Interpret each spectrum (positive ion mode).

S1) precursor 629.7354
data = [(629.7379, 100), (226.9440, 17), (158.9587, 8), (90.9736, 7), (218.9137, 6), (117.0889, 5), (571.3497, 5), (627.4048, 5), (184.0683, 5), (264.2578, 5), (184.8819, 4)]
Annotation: Likely inorganic or metal-containing ion. This scan alone may not settle the call. RT = 9.8 min

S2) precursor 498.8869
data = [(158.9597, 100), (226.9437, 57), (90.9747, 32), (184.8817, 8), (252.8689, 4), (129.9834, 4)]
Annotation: Likely inorganic or metal-containing ion. RT = 10.1 min

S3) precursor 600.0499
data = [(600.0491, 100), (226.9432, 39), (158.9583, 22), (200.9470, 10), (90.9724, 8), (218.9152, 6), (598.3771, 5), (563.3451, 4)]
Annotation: Likely inorganic or metal-containing ion. This scan alone may not settle the call. RT = 9.9 min

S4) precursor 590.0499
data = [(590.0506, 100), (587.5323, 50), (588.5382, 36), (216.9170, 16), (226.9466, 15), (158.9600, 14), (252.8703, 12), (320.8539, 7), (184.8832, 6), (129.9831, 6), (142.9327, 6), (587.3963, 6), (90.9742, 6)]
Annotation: Likely inorganic or metal-containing ion. RT = 10.2 min

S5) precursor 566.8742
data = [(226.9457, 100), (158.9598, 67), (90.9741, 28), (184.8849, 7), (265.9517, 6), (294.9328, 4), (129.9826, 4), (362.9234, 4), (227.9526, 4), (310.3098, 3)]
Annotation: Likely inorganic or metal-containing ion. RT = 10.2 min

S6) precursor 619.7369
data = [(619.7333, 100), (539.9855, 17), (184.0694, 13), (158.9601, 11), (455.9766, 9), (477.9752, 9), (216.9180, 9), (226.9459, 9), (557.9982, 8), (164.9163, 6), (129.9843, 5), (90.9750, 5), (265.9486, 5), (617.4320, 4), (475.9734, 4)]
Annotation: Likely inorganic or metal-containing ion. RT = 10.1 min

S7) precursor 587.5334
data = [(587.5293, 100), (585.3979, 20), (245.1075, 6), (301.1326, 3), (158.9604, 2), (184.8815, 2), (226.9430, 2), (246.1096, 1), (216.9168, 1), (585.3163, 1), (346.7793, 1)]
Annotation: Likely inorganic or metal-containing ion. This scan alone may not settle the call. RT = 9.7 min

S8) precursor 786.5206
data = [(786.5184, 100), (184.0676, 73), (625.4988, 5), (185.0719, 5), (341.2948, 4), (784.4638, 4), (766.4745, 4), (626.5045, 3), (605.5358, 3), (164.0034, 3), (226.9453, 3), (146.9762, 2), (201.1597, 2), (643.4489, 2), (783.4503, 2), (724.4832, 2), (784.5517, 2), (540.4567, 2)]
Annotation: Ion formula probably C42H77NO10P+. RT = 9.6 min

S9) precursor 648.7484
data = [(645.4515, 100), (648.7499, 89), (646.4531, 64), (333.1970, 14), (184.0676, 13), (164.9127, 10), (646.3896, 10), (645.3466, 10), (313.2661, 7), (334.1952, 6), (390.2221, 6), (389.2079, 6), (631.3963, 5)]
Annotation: Likely inorganic or metal-containing ion. This scan alone may not settle the call. RT = 9.9 min

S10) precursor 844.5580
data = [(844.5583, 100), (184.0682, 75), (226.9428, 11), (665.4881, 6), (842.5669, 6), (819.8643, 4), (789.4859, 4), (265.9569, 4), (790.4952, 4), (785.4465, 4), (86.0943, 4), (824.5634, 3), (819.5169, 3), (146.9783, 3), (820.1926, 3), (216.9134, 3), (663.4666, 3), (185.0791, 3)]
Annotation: Ion formula probably C45H83NO11P+. This scan alone may not settle the call. RT = 10.0 min

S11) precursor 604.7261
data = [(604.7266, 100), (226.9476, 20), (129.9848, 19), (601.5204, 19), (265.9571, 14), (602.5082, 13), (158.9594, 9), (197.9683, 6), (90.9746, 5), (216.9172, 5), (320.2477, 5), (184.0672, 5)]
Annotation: Likely inorganic or metal-containing ion. RT = 10.2 min

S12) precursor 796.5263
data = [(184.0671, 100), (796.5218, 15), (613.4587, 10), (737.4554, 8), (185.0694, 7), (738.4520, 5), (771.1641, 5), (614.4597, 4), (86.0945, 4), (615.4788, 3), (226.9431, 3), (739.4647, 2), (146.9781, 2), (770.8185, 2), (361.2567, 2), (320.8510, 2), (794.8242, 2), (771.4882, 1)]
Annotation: Ion formula probably C45H76NNaO7P+. This ion alone may not settle the call. Some main peaks are unassigned, so the spectrum may be mixed. RT = 9.8 min

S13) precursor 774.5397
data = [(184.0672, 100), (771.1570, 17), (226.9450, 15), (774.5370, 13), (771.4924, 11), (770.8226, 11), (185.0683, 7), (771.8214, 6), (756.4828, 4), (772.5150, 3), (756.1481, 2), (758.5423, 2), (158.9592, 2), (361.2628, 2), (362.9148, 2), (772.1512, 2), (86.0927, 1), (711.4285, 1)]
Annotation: Ion formula probably C45H77NO7P+. Some main peaks are unassigned, so the spectrum may be mixed. RT = 9.8 min

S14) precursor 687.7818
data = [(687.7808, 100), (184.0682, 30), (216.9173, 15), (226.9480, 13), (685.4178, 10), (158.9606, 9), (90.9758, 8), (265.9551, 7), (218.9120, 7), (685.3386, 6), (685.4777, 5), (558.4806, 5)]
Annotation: Likely inorganic or metal-containing ion. RT = 10.4 min

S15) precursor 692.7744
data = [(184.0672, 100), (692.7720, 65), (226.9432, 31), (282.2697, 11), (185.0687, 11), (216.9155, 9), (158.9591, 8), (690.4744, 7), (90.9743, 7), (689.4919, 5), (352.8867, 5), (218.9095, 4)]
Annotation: Likely inorganic or metal-containing ion. This scan alone may not settle the call. RT = 9.8 min

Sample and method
Organism: Mus musculus
Acquired on: impact
Preparation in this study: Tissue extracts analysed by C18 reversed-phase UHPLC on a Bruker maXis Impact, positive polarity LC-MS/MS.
Material: uterus
Method: C18 RP-UHPLC positive maXis Impact
Tags: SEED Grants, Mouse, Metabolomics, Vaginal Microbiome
